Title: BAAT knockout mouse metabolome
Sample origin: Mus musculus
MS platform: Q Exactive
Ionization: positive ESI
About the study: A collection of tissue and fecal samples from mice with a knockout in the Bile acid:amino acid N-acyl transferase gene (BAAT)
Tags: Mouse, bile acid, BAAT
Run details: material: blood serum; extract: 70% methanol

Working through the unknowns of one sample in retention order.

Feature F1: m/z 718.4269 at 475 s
60.0810 0.077 C3H10N+
71.0729 0.042
86.0963 0.356 C5H12N+
104.1068 0.031
124.9997 0.207 C2H6O4P+
184.0732 1.000 C5H15NO4P+
718.4272 0.118 C36H65NO11P+ precursor
Call: Probably PC 28:4;O3, C36H64NO11P, as [M+H]+.

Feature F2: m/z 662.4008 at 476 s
60.0810 0.074 C3H10N+
71.0729 0.033
86.0963 0.387 C5H12N+
98.9838 0.039
104.1069 0.032
124.9998 0.237 C2H6O4P+
184.0732 1.000 C5H15NO4P+
662.4012 0.102 C33H61NO10P+ precursor
Call: Tentative composition C33H61NO10P+.

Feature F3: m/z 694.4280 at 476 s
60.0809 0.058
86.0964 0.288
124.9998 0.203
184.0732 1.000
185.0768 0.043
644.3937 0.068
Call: Tentative formulas, best first: C34H65NO11P+ (85% of fragment height); C39H61NNaO8+ (85% of fragment height). The first would be C34H64NO11P as [M+H]+. Assuming C34H65NO11P+: fragment formulas: 644.3937 C33H59NO9P+, 184.0732 C5H15NO4P+, 124.9998 C2H6O4P+, 86.0964 C5H12N+, 60.0809 C3H10N+. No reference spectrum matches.

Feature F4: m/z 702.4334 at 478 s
60.0809 0.074 C3H10N+
71.0729 0.032
86.0963 0.338 C5H12N+
104.1069 0.030
124.9997 0.205 C2H6O4P+
184.0732 1.000 C5H15NO4P+
702.4323 0.117 C36H65NO10P+ precursor
Call: Probably PC 28:4;O2, C36H64NO10P, as [M+H]+.

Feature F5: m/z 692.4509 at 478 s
60.0809 0.074 C3H10N+
71.0729 0.031
86.0963 0.296 C5H12N+
124.9998 0.211 C2H6O4P+
184.0732 1.000 C5H15NO4P+
692.4479 0.102 C35H67NO10P+ precursor
Call: Tentative composition C35H67NO10P+.

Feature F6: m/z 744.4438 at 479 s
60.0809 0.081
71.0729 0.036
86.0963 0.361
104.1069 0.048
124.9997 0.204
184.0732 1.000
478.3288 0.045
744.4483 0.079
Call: By mass alone: 86.0963 C5H12N+, 60.0809 C3H10N+. Tentative formulas, best first: C38H67NO11P+ (83% of fragment height); C43H63NNaO8+ (83% of fragment height). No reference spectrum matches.

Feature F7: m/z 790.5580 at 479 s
60.0809 0.068 C3H10N+
71.0730 0.032
86.0963 0.274 C5H12N+
104.1069 0.051 C5H14NO+
124.9998 0.181 C2H6O4P+
184.0732 1.000 C5H15NO4P+
772.5488 0.069 C42H79NO9P+ (loss of H2O)
790.5546 0.035 C42H81NO10P+ precursor
Call: A weak lead: PC 34:2;O2, C42H80NO10P, [M+H]+.

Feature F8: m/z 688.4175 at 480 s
60.0810 0.069 C3H10N+
86.0963 0.345 C5H12N+
124.9997 0.201
184.0732 1.000
688.4180 0.055 C33H64NNaO10P+ precursor
Call: Tentative composition C33H64NNaO10P+. Class: Glycerophospholipids.

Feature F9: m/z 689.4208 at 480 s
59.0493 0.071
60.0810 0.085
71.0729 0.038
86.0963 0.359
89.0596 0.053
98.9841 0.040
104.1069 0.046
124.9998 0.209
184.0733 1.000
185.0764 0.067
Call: By mass alone: 89.0596 C4H9O2+, 86.0963 C5H12N+, 60.0810 C3H10N+, 59.0493 C3H7O+. No formula scored well. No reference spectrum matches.

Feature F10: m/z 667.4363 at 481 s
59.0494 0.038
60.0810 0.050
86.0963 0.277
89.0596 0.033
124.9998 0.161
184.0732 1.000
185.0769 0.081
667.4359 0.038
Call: A weak lead: PC 25:1;O2, C33H64NO10P, [M+H]+. The selected precursor is its M+1 isotope peak.

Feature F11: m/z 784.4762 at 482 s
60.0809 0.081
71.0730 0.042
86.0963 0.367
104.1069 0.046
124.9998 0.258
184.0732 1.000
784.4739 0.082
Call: By mass alone: 86.0963 C5H12N+, 60.0809 C3H10N+. No formula scored well. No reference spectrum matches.

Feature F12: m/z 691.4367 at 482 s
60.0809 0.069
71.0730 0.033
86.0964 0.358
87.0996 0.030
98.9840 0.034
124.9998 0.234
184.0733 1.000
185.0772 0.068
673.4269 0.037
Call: By mass alone: 86.0964 C5H12N+, 60.0809 C3H10N+. No formula scored well. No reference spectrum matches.

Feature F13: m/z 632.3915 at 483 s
60.0809 0.068 C3H10N+
86.0963 0.358 C5H12N+
104.1068 0.032
124.9998 0.212 C2H6O4P+
184.0732 1.000 C5H15NO4P+
632.3911 0.191 C32H59NO9P+ precursor
Call: Composition C32H59NO9P+; not identified further. Class: Glycerophospholipids.
Chance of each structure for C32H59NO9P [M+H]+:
CCCCCCCCCCCCCCCC(=O)OCC(COP(=O)(O)OCC[N+](C)(C)C)OC(=O)CCCc1ccco1, p=21%
none of these, p=79%

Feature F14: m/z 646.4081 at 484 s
59.0493 0.063 C3H7O+
60.0809 0.080 C3H10N+
71.0729 0.031
86.0963 0.388 C5H12N+
89.0597 0.042
104.1069 0.063 C5H14NO+
124.9998 0.233 C2H6O4P+
184.0733 1.000 C5H15NO4P+
305.9791 0.032
646.4076 0.118 C33H61NO9P+ precursor
Call: Tentative composition C33H61NO9P+.

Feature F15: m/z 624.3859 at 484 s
59.0493 0.059 C3H7O+
60.0810 0.079 C3H10N+
86.0963 0.387 C5H12N+
89.0598 0.046 C4H9O2+
98.9841 0.031
104.1069 0.056 C5H14NO+
124.9998 0.239 C2H6O4P+
184.0733 1.000 C5H15NO4P+
185.0767 0.034
624.3873 0.081 C30H59NO10P+ precursor
Call: A weak lead: PC 22:1;O2, C30H58NO10P, [M+H]+.

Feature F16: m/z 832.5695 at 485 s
60.0810 0.076 C3H10N+
86.0963 0.344 C5H12N+
124.9998 0.221 C2H6O4P+
184.0733 1.000 C5H15NO4P+
Call: Tentative composition C44H83NO11P+. Class: Glycerophospholipids.

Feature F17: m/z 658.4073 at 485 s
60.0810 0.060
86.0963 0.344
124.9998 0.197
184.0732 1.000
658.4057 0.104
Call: Tentative formulas, best first: C34H61NO9P+ (100% of fragment height). Assuming C34H61NO9P+: peaks explained: 184.0732 C5H15NO4P+, 124.9998 C2H6O4P+, 86.0963 C5H12N+, 60.0810 C3H10N+. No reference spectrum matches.

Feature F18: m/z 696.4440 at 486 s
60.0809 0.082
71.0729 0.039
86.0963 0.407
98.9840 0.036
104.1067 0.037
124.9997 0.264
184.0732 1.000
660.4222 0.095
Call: Tentative formulas, best first: C34H67NO11P+ (100% of fragment height); C39H63NNaO8+ (100% of fragment height). Assuming C34H67NO11P+: assigned ions: 660.4222 C34H63NO9P+, 184.0732 C5H15NO4P+, 124.9997 C2H6O4P+, 86.0963 C5H12N+, 60.0809 C3H10N+. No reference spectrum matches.

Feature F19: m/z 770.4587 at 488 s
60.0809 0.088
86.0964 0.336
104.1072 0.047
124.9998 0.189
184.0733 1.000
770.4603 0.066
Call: By mass alone: 86.0964 C5H12N+, 60.0809 C3H10N+. No formula scored well. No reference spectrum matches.

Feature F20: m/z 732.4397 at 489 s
60.0810 0.057 C3H10N+
86.0963 0.316 C5H12N+
104.1070 0.032
124.9997 0.173 C2H6O4P+
184.0732 1.000 C5H15NO4P+
732.4434 0.104 C37H67NO11P+ precursor
Call: Tentative composition C37H67NO11P+.

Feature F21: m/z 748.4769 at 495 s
60.0809 0.060 C3H10N+
71.0730 0.035
86.0963 0.309 C5H12N+
89.0596 0.037
124.9998 0.154 C2H6O4P+
184.0732 1.000 C5H15NO4P+
698.4364 0.125 C37H65NO9P+ (loss of CH6O2)
Call: A weak lead: PC 30:3;O3, C38H70NO11P, [M+H]+.

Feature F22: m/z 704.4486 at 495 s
60.0808 0.059 C3H10N+
86.0963 0.280 C5H12N+
124.9997 0.148 C2H6O4P+
184.0732 1.000 C5H15NO4P+
704.4479 0.118 C36H67NO10P+ precursor
Call: A weak lead: PC 28:3;O2, C36H66NO10P, [M+H]+.

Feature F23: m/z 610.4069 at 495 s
60.0809 0.054 C3H10N+
86.0963 0.296 C5H12N+
104.1069 0.037
124.9998 0.173 C2H6O4P+
184.0732 1.000 C5H15NO4P+
610.4059 0.085 C30H61NO9P+ precursor
Call: Probably LPC 22:1;O2 or its isomer PC O-22:1;O2, C30H60NO9P, as [M+H]+.

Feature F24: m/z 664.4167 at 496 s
60.0809 0.074 C3H10N+
71.0728 0.037
86.0963 0.392 C5H12N+
104.1068 0.040
124.9997 0.227 C2H6O4P+
184.0731 1.000 C5H15NO4P+
664.4168 0.115 C33H63NO10P+ precursor
Call: Tentative composition C33H63NO10P+.

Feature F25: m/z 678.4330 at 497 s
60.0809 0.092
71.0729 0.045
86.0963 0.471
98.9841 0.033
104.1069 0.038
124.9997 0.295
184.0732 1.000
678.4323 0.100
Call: Tentative formulas, best first: C34H65NO10P+ (100% of fragment height); C39H61NNaO7+ (100% of fragment height). Assuming C34H65NO10P+: fragment formulas: 184.0732 C5H15NO4P+, 124.9997 C2H6O4P+, 86.0963 C5H12N+, 60.0809 C3H10N+. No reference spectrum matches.

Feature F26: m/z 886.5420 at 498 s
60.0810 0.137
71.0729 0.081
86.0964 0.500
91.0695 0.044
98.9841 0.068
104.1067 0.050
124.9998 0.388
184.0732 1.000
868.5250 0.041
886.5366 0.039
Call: By mass alone: 86.0964 C5H12N+, 60.0810 C3H10N+. No formula scored well. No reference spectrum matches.

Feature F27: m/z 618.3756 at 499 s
60.0809 0.071 C3H10N+
71.0729 0.030
86.0963 0.324 C5H12N+
124.9997 0.213
184.0732 1.000
618.3716 0.057 C29H58NNaO9P+ precursor
Call: Tentative composition C29H58NNaO9P+. This ion alone may not settle the call.

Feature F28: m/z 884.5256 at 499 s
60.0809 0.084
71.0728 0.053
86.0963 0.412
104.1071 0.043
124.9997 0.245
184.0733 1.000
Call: By mass alone: 86.0963 C5H12N+, 60.0809 C3H10N+. No formula scored well. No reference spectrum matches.

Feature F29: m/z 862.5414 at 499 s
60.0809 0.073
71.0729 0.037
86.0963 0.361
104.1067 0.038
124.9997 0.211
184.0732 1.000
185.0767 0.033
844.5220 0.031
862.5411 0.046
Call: By mass alone: 86.0963 C5H12N+, 60.0809 C3H10N+. No formula scored well. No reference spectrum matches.

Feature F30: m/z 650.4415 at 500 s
60.0809 0.071 C3H10N+
86.0963 0.343 C5H12N+
124.9998 0.207 C2H6O4P+
184.0732 1.000 C5H15NO4P+
650.4398 0.072 C33H65NO9P+ precursor
Call: Probably PC 25:1;O, C33H65NO9P, as [M]+.
